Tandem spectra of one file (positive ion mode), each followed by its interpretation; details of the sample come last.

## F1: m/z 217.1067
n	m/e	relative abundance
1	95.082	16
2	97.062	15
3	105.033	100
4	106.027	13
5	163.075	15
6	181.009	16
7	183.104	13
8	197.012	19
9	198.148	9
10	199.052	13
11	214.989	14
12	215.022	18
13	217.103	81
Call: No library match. Tentative formulas, best first: C10H17O5+, score 0.19. Precursor loses 3 H2O to 163.075. Elutes at 4.6 min.

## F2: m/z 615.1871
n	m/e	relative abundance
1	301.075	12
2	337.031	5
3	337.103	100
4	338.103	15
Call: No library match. No confident formula. Elutes at 2.4 min.

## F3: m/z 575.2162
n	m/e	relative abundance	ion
1	116.899	7
2	133.969	5
3	176.028	8
4	199.060	4	C9H11O5+
5	231.068	5
6	233.077	19	C11H14NaO4+
7	234.087	6
8	261.018	5
9	261.074	8
10	261.108	53	C13H18NaO4+
11	265.156	8
12	273.127	6
13	280.993	6
14	337.021	6
15	337.100	100
16	338.104	25
17	339.124	14
18	354.261	7
19	360.848	4
20	365.077	18
21	365.134	66
22	366.147	16
23	379.349	7
24	531.229	6	C30H36NaO7+ (loss of CO2)
25	532.246	5
26	533.267	7
27	539.289	5
28	572.265	5
Call: Ion C31H36NaO9+, likely [M+Na]+ of C31H36O9; structure open. This scan alone may not settle the call. Confidence 0.74. Elutes at 6.8 min.

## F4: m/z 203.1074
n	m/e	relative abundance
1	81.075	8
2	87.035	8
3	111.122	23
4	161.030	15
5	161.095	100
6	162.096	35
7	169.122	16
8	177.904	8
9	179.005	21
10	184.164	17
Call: Best ion formula, uncertain: C13H15O2+. This scan alone may not settle the call. Elutes at 6.1 min.

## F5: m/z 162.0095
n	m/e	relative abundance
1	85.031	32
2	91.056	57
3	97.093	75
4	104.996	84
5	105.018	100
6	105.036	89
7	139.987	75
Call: Best ion formula, uncertain: C5H5N3NaS+. Another ion of the same compound would help confirm this. Much of the strong signal is not assigned to this ion. Elutes at 3.8 min.

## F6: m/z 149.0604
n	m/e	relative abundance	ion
1	105.034	19	C7H5O+ (loss of C2H4O)
2	121.074	2
3	149.060	100	C9H9O2+ (precursor)
Call: The ion is C9H9O2+. This scan alone may not settle the call. Confidence 0.92. Elutes at 3.1 min.
Structure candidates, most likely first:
  Cinnamic acid, O=C(O)C=Cc1ccccc1 as [M+H]+ (19%)
  Vinyl benzoate, C=COC(=O)c1ccccc1 as [M+H]+ (7%)
  2-Hydroxyethyl benzoate, O=C(OCCO)c1ccccc1 as [M+H-H2O]+ (4%)
  2-phenyl-1,3-dioxolan-2-ol, OC1(c2ccccc2)OCCO1 as [M+H-H2O]+ (3%)
  other (67%)

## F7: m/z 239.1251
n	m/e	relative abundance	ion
1	95.086	18	C7H11+
2	105.038	28
3	117.035	8	C8H5O+
4	163.036	15
5	163.074	100	C10H11O2+ (loss of C3H8O2)
6	164.073	9
7	174.215	8
8	181.087	26	C10H13O3+ (loss of C3H6O)
9	199.054	17
10	223.109	28
11	232.964	15
12	233.077	24
Call: Ion C13H19O4+, likely [M+H]+ of C13H18O4; structure open. This scan alone may not settle the call. Confidence 0.93. Elutes at 3.9 min.
Structure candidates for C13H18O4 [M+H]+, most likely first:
  1-(2-hydroxypropoxy)propan-2-yl benzoate, CC(O)COCC(C)OC(=O)c1ccccc1 (17%)
  1-(1-hydroxypropan-2-yloxy)propan-2-yl benzoate, CC(CO)OCC(C)OC(=O)c1ccccc1 (8%)
  2-(2-hydroxypropoxy)propyl benzoate, CC(O)COC(C)COC(=O)c1ccccc1 (8%)
  3-(3-hydroxypropoxy)propyl benzoate, O=C(OCCCOCCCO)c1ccccc1 (5%)
  2-(1-hydroxypropan-2-yloxy)propyl benzoate, CC(CO)OC(C)COC(=O)c1ccccc1 (4%)
  other (58%)

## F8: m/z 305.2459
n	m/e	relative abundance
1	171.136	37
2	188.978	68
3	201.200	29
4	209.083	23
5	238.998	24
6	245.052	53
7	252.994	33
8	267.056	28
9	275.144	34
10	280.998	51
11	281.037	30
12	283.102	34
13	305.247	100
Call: Best ion formula, uncertain: C18H34NaO2+. Another ion of the same compound would help confirm this. Much of the strong signal is not assigned to this ion. Elutes at 4.0 min.

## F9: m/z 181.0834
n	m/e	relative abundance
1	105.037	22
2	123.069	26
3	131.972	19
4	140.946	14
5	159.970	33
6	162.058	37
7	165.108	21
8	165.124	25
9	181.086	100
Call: Best ion formula, uncertain: C10H13O3+. This scan alone may not settle the call. Much of the strong signal is not assigned to this ion. Elutes at 1.2 min.

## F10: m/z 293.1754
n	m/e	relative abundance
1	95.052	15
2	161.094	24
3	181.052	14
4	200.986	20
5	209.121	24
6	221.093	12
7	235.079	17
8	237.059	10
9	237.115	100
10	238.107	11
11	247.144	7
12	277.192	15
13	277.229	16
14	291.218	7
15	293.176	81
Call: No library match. Tentative formulas, best first: C18H21N4+, score 0.21. Precursor loses C4H8 to 237.115. Elutes at 6.1 min.

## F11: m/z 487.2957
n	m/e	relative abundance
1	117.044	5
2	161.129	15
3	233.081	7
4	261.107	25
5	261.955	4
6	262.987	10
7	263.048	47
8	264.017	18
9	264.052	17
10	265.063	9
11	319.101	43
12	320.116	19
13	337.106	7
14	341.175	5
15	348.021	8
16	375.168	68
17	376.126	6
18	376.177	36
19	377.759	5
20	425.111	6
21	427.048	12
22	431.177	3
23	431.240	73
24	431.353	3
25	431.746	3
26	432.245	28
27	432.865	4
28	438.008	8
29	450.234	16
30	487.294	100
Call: Best ion formula, uncertain: C29H44O4P+. This scan alone may not settle the call. Elutes at 6.8 min.

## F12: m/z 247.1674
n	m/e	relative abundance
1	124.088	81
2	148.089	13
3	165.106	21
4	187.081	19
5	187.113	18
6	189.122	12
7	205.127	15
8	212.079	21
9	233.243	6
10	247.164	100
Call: Possibly a dimer of the ion at 124.088. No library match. Tentative formulas, best first: C16H23O2+, score 0.61. Elutes at 6.2 min.

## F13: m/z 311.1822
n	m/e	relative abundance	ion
1	91.046	12
2	209.077	8
3	209.119	89	C12H17O3+
4	237.082	7
5	237.115	88	C13H17O4+ (loss of C4H10O)
6	237.246	4
7	238.122	15
8	255.125	30	C13H19O5+ (loss of C4H8)
9	256.798	4
10	267.053	14
11	283.040	7
12	293.170	28
13	295.083	9
14	295.200	13
15	309.164	8
16	309.193	8
17	311.184	100	C17H27O5+ (precursor)
Call: Best ion formula, uncertain: C17H27O5+. This scan alone may not settle the call. Confidence 0.70. Elutes at 4.8 min.

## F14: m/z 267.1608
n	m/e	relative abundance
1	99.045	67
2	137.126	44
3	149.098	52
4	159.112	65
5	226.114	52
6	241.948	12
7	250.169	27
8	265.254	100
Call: Best ion formula, uncertain: C15H23O4+. This scan alone may not settle the call. Elutes at 4.6 min.

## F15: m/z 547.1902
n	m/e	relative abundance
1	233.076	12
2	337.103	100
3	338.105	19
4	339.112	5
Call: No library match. Tentative formulas, best first: C26H31N2O11+, score 0.10. Elutes at 0.9 min.

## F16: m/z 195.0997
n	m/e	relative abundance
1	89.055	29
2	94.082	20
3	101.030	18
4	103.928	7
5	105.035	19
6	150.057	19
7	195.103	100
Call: Best ion formula, uncertain: C11H15O3+. This scan alone may not settle the call. Elutes at 2.2 min.

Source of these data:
MS platform: maXis
This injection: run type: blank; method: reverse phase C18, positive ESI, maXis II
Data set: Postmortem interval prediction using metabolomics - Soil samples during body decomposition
